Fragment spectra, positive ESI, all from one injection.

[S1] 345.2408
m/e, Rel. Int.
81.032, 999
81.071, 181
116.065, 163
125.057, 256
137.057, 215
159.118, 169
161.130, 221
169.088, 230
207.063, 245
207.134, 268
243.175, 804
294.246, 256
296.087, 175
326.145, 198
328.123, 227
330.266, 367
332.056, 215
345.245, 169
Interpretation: Best ion formula, uncertain: C20H34NaO3+. RT 157 s.

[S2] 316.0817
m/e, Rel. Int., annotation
184.038, 24, 
202.046, 27, 
229.085, 39, C14H13O3+ loss of C2HNO3
230.045, 57, C12H8NO4+ loss of C4H6O2
241.037, 29, 
244.059, 40, 
245.070, 53, 
255.047, 27, 
258.040, 47, C13H8NO5+ loss of C3H6O
259.096, 30, 
272.058, 26, 
273.060, 66, 
285.031, 28, 
286.035, 101, C14H8NO6+ loss of C2H6
300.051, 286, C15H10NO6+ loss of CH4
301.059, 690, C15H11NO6+•
302.063, 116, 
316.081, 999, precursor
Interpretation: Ion C16H14NO6+, likely [M+H]+ of C16H13NO6; structure open. RT 147 s.

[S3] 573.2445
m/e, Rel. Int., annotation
81.032, 23, 
125.056, 20, C2H9N2O4+
146.060, 25, C9H8NO+
147.043, 23, 
160.076, 68, C10H10NO+
167.071, 48, C9H11O3+
173.060, 17, C11H9O2+
175.039, 70, C10H7O3+
205.135, 52, C12H17N2O+
207.065, 211, C11H11O4+
208.068, 29, 
219.065, 20, C12H11O4+
234.114, 23, C13H16NO3+
324.125, 30, 
345.241, 53, 
349.140, 34, C17H21N2O6+
366.133, 44, C21H20NO5+
573.244, 999, precursor
Interpretation: Ion C29H37N2O10+, likely [M+H]+ of C29H36N2O10; structure open. RT 145 s.

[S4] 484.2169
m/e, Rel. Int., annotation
105.071, 12, 
121.066, 21, 
137.060, 13, C8H9O2+
145.046, 12, 
181.049, 12, C8H6N4Na+
189.054, 12, C11H9O3+
196.059, 20, 
227.071, 15, C14H11O3+
229.087, 56, C15H12NNa+•
237.185, 14, C15H25O2+
259.097, 260, C15H15O4+
260.100, 35, 
289.147, 15, 
314.150, 12, C17H20N3O3+ loss of C5H11N2NaO3
456.225, 47, 
457.225, 15, 
481.204, 14, 
484.219, 999, precursor
Interpretation: Best ion formula, uncertain: C22H31N5NaO6+. This ion alone may not settle the call. RT 150 s.

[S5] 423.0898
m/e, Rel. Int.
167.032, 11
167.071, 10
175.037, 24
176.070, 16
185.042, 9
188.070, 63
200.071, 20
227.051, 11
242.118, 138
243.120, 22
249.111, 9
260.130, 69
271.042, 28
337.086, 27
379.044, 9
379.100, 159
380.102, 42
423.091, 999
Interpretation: The ion is C17H20NaO11+. A better scan would help confirm this. RT 146 s.

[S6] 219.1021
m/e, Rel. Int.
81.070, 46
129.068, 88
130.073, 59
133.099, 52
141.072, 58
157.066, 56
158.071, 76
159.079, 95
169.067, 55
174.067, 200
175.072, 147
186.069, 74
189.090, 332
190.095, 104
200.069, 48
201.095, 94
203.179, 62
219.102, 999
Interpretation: The ion is C13H15O3+. RT 154 s.

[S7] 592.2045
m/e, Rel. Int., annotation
117.033, 47, C8H5O+
119.049, 95, C8H7O+
145.029, 126, C9H5O2+
147.043, 93, 
167.107, 28, 
175.040, 297, C10H7O3+
177.055, 326, C10H9O3+
207.066, 999, C11H11O4+
208.065, 80, 
274.071, 32, 
325.109, 38, 
326.138, 259, C19H20NO4+
327.148, 61, 
351.103, 57, 
369.118, 126, C17H21O9+
370.123, 39, 
589.239, 65, 
589.311, 26, 
Interpretation: Best ion formula, uncertain: C28H34NO13+. RT 159 s.

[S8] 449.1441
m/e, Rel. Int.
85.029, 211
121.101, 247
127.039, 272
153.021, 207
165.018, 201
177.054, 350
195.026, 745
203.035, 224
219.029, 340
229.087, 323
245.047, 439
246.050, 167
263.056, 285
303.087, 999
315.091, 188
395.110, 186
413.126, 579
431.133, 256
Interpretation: Ion C22H25O10+, likely [M+H]+ of C22H24O10; structure open. RT 164 s.

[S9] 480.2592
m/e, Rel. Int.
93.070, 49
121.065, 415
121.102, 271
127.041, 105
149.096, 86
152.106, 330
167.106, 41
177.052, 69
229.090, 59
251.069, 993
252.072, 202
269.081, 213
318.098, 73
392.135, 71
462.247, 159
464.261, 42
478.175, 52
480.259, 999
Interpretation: The ion is C25H38NO8+. A better scan would help confirm this. RT 147 s.

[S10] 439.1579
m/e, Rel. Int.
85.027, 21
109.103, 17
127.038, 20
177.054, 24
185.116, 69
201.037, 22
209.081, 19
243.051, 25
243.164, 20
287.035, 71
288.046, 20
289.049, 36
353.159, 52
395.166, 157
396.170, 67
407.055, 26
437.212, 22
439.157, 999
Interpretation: Ion C19H28NaO10+, likely [M+Na]+ of C19H28O10; structure open. RT 145 s.

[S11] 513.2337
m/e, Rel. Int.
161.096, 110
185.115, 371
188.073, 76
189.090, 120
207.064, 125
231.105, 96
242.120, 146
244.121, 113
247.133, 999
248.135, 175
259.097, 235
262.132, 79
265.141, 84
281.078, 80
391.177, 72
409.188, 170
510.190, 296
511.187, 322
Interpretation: Best ion formula, uncertain: C25H37O11+. A better scan would help confirm this. RT 145 s.

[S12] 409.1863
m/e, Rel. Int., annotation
93.070, 106, C7H9+
119.087, 86, 
131.088, 127, 
145.064, 133, C10H9O+
145.102, 134, C11H13+
159.079, 126, 
185.115, 475, 
203.105, 174, 
211.111, 135, C15H15O+ loss of C6H14O7
229.087, 402, C14H13O3+ loss of C7H16O5
229.123, 101, C15H17O2+ loss of C6H12O6
247.096, 372, 
247.133, 999, C15H19O3+ loss of C6H10O5
248.099, 93, 
248.137, 85, 
391.175, 214, C21H27O7+ loss of H2O
407.133, 105, 
409.186, 799, precursor
Interpretation: Ion C21H29O8+, likely [M+H]+ of C21H28O8; structure open. RT 144 s.
Possible structures for C21H28O8 [M+H]+ (probability): Vernoflexuoside, C=C1C(=O)OC2C1CCC(=C)C1CC(OC3OC(CO)C(O)C(O)C3O)C(=C)C12, p=14% | Chlorajaposide, (rel)-, C=C1C2CC2C2(C)CC3(OC4OC(CO)C(O)C(O)C4O)OC(=O)C(C)=C3CC12, p=4% | other, p=82%

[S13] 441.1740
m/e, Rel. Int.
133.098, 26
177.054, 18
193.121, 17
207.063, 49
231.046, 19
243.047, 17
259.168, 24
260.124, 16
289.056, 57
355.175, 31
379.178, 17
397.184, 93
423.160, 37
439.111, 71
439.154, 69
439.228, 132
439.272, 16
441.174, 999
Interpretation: Best ion formula, uncertain: C19H30NaO10+. RT 154 s.

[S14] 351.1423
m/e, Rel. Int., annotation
119.085, 32, 
127.000, 266, C3H4NaO4+
147.046, 28, 
150.067, 33, 
167.073, 59, 
175.041, 60, 
199.028, 40, 
207.070, 43, 
231.103, 28, 
236.080, 26, 
247.131, 999, C13H20NaO3+ loss of C3H4O4
248.134, 131, 
249.111, 29, 
265.143, 187, C15H21O4+ loss of CH3NaO3
335.111, 39, 
336.114, 30, 
349.138, 316, 
351.143, 711, precursor
Interpretation: Ion C16H24NaO7+, likely [M+Na]+ of C16H24O7; structure open. RT 158 s.

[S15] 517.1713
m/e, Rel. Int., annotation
119.050, 122, 
145.100, 116, 
147.044, 176, C9H7O2+
175.041, 339, 
177.051, 173, 
189.056, 136, 
201.054, 707, C12H9O3+
202.059, 140, 
207.066, 999, C11H11O4+
208.070, 123, 
259.097, 580, C15H15O4+
260.096, 155, 
305.081, 142, C19H13O4+
313.070, 125, C17H13O6+
355.118, 819, C20H19O6+ loss of C6H10O5
356.123, 151, 
515.205, 329, 
517.173, 279, precursor
Interpretation: Best ion formula, uncertain: C26H29O11+. RT 169 s.

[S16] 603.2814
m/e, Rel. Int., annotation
118.065, 92, C8H8N+
120.080, 600, C8H10N+
146.060, 563, C9H8NO+
147.093, 125, 
160.112, 135, C11H14N+
175.085, 84, 
204.138, 219, C13H18NO+
231.149, 102, C14H19N2O+
248.151, 94, C14H20N2O2+•
275.136, 86, 
293.130, 301, C18H17N2O2+
309.126, 100, C21H15N3+•
339.133, 144, C16H21NO7+•
345.239, 114, 
474.204, 651, 
475.207, 226, 
502.198, 105, C28H28N3O6+ loss of C5H11NO
603.282, 999, precursor
Interpretation: Ion C33H39N4O7+, likely [M+H]+ of C33H38N4O7; structure open. RT 161 s.

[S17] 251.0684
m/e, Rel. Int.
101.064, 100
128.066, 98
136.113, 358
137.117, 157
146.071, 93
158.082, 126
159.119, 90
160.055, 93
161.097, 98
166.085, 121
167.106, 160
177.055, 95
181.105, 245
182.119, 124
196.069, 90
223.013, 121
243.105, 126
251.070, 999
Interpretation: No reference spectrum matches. Formula: undetermined. Small ions: 158.082 C7H12NO3+, 146.071 C8H8N3+. RT 170 s.

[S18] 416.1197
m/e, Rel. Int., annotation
93.070, 195, C7H9+
97.030, 197, 
105.019, 160, 
107.084, 206, 
109.029, 252, C6H5O2+
119.084, 154, 
127.039, 335, C6H7O3+
135.117, 208, C10H15+
136.040, 953, C7H6NO2+
145.049, 150, C6H9O4+
145.103, 208, 
147.083, 165, 
149.098, 228, 
151.111, 162, 
168.066, 999, C8H10NO3+
191.182, 156, 
235.172, 165, 
416.118, 927, precursor
Interpretation: Best ion formula, uncertain: C17H22NO11+. RT 158 s.

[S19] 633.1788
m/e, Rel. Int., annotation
107.050, 21, C7H7O+
129.059, 29, 
153.017, 22, C5H6NaO4+
207.065, 123, C11H11O4+
303.085, 62, C14H16NaO6+
304.090, 34, 
331.102, 65, C14H19O9+
332.103, 30, 
335.125, 22, C19H20NaO4+
337.047, 37, 
369.122, 29, 
388.142, 26, 
476.117, 56, C19H24O14+•
483.115, 47, C21H23O13+ loss of C7H11NaO2
630.664, 46, 
631.163, 61, 
631.244, 21, 
633.180, 999, precursor
Interpretation: Tentatively Hesperidin, COc1ccc(C2CC(=O)c3c(O)cc(OC4OC(COC5OC(C)C(O)C(O)C5O)C(O)C(O)C4O)cc3O2)cc1O or a related isomer (C28H34O15, [M+Na]+). RT 167 s.

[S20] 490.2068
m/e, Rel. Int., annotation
121.064, 67, 
145.029, 67, C9H5O2+
147.045, 75, 
175.039, 243, C10H7O3+
177.054, 512, C10H9O3+
178.055, 60, 
207.066, 999, C11H11O4+
208.068, 133, 
229.049, 76, C13H9O4+
229.088, 65, 
259.096, 466, C15H15O4+
260.101, 174, 
328.154, 459, C19H22NO4+ loss of C6H10O5
329.159, 99, 
351.111, 68, 
369.118, 196, C17H21O9+ loss of C8H11N
409.111, 315, 
490.211, 187, precursor
Interpretation: Ion C25H32NO9+, likely [M+H]+ of C25H31NO9; structure open. A better scan would help confirm this. RT 163 s.

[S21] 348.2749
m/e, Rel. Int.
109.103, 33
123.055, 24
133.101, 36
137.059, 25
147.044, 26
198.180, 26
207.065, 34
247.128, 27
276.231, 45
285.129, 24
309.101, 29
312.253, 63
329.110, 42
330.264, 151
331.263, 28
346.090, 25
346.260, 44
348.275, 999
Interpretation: Best ion formula, uncertain: C18H38NO5+. RT 152 s.

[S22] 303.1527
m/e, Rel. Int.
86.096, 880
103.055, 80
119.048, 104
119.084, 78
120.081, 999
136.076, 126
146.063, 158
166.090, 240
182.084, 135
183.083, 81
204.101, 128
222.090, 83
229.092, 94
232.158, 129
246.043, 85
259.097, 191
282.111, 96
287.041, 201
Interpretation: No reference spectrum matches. Formula candidates: C17H23N2OS+, score 0.14. Small ions: 136.076 C8H10NO+, 120.081 C8H10N+, 103.055 C8H7+, 86.096 C5H12N+. Often a marker: 120.081 (phenylalanine immonium), 86.096 (leucine or isoleucine immonium); isomers are possible. RT 156 s.

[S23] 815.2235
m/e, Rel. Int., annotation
127.040, 138, C6H7O3+
145.050, 84, C6H9O4+
207.063, 26, 
307.100, 27, 
332.052, 158, C16H12O8+•
333.055, 25, 
347.077, 999, C17H15O8+
348.081, 195, 
349.081, 41, 
389.084, 23, 
495.149, 29, 
653.173, 90, C29H33O17+ loss of C6H10O5
654.176, 40, 
811.428, 131, 
812.431, 65, 
Interpretation: Tentatively COc1cc(-c2oc3c(OC)c(O)cc(O)c3c(=O)c2OC2OC(COC(=O)CC(C)(O)CC(=O)OC3OC(CO)C(O)C(O)C3O)C(O)C(O)C2O)ccc1O or a related isomer (C35H42O22, [M+H]+). RT 149 s.

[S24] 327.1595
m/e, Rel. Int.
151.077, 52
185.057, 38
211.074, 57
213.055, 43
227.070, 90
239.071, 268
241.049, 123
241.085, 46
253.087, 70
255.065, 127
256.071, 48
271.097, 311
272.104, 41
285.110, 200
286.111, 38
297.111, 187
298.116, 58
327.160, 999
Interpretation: Ion C20H23O4+, likely [M+H]+ of C20H22O4; structure open. RT 158 s.

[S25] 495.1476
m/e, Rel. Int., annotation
127.039, 35, C6H7O3+
135.120, 12, 
147.041, 13, 
175.039, 22, 
207.065, 57, C11H11O4+
208.069, 17, 
229.085, 13, 
247.096, 31, C14H15O4+
265.086, 16, 
267.096, 16, 
328.158, 21, 
349.091, 37, C15H18NaO8+ loss of C6H10O4
391.102, 41, C19H19O9+ loss of C2H9NaO3
409.111, 579, C17H22NaO10+ loss of C4H6O2
410.117, 129, 
411.120, 18, 
453.207, 12, 
495.148, 999, precursor
Interpretation: Likely COc1cc(C=CC(=O)OCC2OC(OC(C)(C)C(=O)O)C(O)C(O)C2O)cc(OC)c1O or a close isomer (C21H28O12, [M+Na]+). RT 163 s.
Possible structures for C21H28O12 [M+Na]+ (probability): COc1cc(C=CC(=O)OCC2OC(OC(C)(C)C(=O)O)C(O)C(O)C2O)cc(OC)c1O, p=71% | other, p=29%

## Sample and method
Organism or sample type: Citrus sinensis
Instrument: maXis 4G
Study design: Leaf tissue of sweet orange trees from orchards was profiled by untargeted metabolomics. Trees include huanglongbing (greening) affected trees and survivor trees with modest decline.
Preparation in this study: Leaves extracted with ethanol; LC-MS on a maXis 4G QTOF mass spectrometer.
Method: maXis 4G LC-MS
Extract: ethanol
Material: leaf
Title: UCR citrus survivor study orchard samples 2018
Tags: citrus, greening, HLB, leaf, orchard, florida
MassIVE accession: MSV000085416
